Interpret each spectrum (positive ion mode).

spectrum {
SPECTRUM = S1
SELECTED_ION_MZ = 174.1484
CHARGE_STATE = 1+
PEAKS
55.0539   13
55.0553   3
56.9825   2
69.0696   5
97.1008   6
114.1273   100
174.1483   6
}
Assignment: Likely Imagabalin, CCCC(C)CC(N)CC(=O)O (C9H19NO2, [M+H]+). Likely class: Carboxylic acids and derivatives. RT = 287 s CE 35.
Structure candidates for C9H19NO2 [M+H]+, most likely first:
- 0.73 Imagabalin, CCCC(C)CC(N)CC(=O)O
- 0.09 3R-Aminononanoic acid, CCCCCCC(N)CC(=O)O
- 0.18 something else
Peak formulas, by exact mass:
- 55.0539 C4H7+
- 69.0696 C5H9+
- 97.1008 C7H13+
- 114.1273 C7H16N+ from *C(N)CC(C)CCC
- 174.1483 precursor

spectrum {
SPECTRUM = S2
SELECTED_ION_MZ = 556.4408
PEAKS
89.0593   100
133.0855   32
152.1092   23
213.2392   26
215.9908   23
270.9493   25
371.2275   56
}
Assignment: Tentatively Octaethylene glycol monododecyl ether, CCCCCCCCCCCCOCCOCCOCCOCCOCCOCCOCCOCCO or a related isomer (C28H58O9, [M+NH4]+). The spectrum may be mixed. RT = 316 s CE 35.

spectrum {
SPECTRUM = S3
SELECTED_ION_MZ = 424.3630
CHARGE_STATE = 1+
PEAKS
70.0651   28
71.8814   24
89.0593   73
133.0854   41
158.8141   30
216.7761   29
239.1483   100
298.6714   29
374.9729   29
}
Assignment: Tentative composition C22H50NO6+. RT = 330 s CE 35.
Peak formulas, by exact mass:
- 239.1483 C10H23O6+

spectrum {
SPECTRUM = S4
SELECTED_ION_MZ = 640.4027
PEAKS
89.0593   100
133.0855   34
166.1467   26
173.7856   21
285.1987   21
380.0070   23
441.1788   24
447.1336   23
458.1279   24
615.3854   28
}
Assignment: Unassigned. RT = 340 s CE 35.

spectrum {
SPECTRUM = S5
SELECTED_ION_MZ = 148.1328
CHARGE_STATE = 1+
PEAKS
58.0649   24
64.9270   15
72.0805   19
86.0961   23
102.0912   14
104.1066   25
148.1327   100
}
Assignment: Ion C7H18NO2+, likely [M+H]+ of C7H17NO2; structure open. RT = 355 s CE 35.
Structure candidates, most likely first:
- 0.12 2-[2-hydroxyethyl(propyl)amino]ethanol, CCCN(CCO)CCO as [M+H]+
- 0.04 ethyl-bis(2-hydroxyethyl)-methylazanium, CC[N+](C)(CCO)CCO as [M]+
- 0.84 something else
Peak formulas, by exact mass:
- 58.0649 C3H8N+
- 72.0805 C4H10N+
- 86.0961 C5H12N+
- 102.0912 C5H12NO+
- 104.1066 C5H14NO+
- 148.1327 precursor

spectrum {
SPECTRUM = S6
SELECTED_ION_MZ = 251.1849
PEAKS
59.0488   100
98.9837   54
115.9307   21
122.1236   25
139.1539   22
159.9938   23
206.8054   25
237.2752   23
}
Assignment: Tentative composition C12H27O5+. This scan alone may not settle the call. Much of the strong signal is not assigned to this ion. RT = 367 s CE 35.

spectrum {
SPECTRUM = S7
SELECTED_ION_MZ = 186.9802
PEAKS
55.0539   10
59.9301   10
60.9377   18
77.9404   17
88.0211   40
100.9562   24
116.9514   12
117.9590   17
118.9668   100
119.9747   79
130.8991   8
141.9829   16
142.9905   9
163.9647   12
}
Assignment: Reads as inorganic or metal-containing ion. RT = 401 s CE 35.

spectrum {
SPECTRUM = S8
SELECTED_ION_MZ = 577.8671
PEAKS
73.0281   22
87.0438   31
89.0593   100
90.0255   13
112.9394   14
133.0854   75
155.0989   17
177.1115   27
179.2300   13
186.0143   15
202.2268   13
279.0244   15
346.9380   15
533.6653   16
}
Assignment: Unknown. The spectrum may be mixed. RT = 429 s CE 35.

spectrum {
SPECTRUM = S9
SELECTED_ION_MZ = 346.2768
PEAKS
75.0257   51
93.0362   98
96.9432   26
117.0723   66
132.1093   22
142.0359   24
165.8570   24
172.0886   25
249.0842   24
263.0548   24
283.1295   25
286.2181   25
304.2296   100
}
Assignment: Ranked ion formulas (unconfirmed): C19H40NO2S+, score 0.10. Losses from the precursor: C3H6 to 304.2296. RT = 431 s CE 35.

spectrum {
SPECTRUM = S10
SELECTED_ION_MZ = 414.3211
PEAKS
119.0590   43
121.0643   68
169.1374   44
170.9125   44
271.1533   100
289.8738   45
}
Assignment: Tentative composition C23H44NO5+. This scan alone may not settle the call. RT = 431 s CE 35.

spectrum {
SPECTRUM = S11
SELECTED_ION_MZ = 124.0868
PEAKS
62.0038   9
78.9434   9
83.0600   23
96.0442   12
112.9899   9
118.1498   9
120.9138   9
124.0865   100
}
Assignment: Tentative composition C6H10N3+. RT = 436 s CE 35.

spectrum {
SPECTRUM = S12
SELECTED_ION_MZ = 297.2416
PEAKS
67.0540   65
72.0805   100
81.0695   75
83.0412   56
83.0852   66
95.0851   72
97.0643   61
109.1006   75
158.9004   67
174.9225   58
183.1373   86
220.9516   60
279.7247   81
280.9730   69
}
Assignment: Tentative composition C18H33O3+. RT = 442 s CE 35.
Peak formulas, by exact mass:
- 67.0540 C5H7+
- 81.0695 C6H9+
- 83.0852 C6H11+
- 95.0851 C7H11+
- 97.0643 C6H9O+
- 109.1006 C8H13+
- 183.1373 C11H19O2+

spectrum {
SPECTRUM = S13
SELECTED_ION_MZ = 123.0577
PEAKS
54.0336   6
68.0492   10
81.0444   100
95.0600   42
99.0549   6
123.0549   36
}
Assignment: Ion C6H7N2O+, likely [M+H]+ of C6H6N2O; structure open. RT = 449 s CE 35.
Structure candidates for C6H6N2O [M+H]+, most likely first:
- 0.14 2-Acetylpyrazine, CC(=O)c1cnccn1
- 0.86 something else
Peak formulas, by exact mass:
- 54.0336 C3H4N+
- 68.0492 C4H6N+
- 81.0444 C4H5N2+
- 95.0600 C5H7N2+
- 123.0549 precursor

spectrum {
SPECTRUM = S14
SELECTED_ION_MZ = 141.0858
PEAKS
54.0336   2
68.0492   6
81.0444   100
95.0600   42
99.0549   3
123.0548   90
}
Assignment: Unknown. The spectrum may be mixed. RT = 451 s CE 35.

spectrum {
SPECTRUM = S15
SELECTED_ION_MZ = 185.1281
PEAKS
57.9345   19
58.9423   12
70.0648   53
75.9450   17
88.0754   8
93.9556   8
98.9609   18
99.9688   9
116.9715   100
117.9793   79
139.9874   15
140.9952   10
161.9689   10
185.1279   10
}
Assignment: Ion C9H17N2O2+, likely [M+H]+ of C9H16N2O2; structure open. Much of the strong signal is not assigned to this ion. The spectrum may be mixed. RT = 462 s CE 35.

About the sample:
Species: Homo sapiens
Mass spectrometer: Obitrap ID-X Tribrid
Method: HILIC, positive ESI, metabolomics
Decomposition stage: Skeletonised
Material: tibial bone
Clinical group: deceased body donor
Time: 872 days post-mortem
Data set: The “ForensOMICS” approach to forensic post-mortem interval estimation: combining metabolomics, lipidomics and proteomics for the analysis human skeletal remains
